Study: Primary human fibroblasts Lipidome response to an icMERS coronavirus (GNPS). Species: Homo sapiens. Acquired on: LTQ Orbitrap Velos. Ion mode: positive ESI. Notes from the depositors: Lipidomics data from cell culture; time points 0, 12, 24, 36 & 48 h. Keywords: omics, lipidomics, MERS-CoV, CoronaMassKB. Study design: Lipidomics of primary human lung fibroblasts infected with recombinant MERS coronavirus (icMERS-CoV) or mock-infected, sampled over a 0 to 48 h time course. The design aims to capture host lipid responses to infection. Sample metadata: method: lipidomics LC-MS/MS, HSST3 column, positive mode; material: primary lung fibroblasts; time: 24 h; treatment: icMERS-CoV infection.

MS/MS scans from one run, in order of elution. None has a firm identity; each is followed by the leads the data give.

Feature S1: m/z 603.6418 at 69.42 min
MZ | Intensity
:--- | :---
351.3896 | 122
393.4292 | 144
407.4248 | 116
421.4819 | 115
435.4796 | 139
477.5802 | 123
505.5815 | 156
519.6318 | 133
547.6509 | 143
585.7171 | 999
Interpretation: Best ion formula, uncertain: C42H83O+. A better scan would help confirm this.

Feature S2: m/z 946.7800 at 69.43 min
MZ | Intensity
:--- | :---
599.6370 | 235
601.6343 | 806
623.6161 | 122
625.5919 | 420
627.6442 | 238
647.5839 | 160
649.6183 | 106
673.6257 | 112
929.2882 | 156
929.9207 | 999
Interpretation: Best ion formula, uncertain: C61H104NO6+.

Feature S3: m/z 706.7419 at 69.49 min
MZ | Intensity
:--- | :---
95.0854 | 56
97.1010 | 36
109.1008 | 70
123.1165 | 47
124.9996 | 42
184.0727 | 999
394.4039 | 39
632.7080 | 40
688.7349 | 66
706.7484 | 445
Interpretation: By mass alone: 109.1008 C8H13+, 95.0854 C7H11+.

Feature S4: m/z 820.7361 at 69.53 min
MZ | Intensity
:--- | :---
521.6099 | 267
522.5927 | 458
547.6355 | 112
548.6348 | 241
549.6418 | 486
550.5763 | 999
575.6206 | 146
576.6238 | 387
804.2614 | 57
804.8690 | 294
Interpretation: Composition C51H98NO6+; not identified further. A better scan would help confirm this.

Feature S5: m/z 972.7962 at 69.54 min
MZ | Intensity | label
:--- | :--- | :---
313.2809 | 68 | 
623.6390 | 112 | 
625.6469 | 729 | C41H85O3+
626.6397 | 117 | C40H84NO3+
627.6487 | 188 | 
651.6611 | 220 | C43H87O3+
673.5859 | 74 | C47H77O2+
699.6477 | 249 | 
955.2369 | 149 | 
955.9375 | 999 | 
Interpretation: Best ion formula, uncertain: C63H106NO6+.

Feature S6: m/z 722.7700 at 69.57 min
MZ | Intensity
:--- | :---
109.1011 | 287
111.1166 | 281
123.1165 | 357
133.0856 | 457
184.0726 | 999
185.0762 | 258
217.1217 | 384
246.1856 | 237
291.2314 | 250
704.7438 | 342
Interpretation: By mass alone: 123.1165 C9H15+, 111.1166 C8H15+, 109.1011 C8H13+.

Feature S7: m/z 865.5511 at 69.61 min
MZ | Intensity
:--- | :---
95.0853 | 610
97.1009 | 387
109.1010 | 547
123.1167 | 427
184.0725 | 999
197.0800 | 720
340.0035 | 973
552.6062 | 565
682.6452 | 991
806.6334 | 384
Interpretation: By mass alone: 123.1167 C9H15+, 109.1010 C8H13+, 97.1009 C7H13+, 95.0853 C7H11+.

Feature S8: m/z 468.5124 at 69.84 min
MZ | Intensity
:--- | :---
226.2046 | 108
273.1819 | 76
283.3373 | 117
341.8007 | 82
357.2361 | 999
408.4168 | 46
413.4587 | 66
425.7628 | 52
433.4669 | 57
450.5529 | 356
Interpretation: Composition C31H66NO+; not identified further. A better scan would help confirm this. Much of the strong signal is not assigned to this ion.
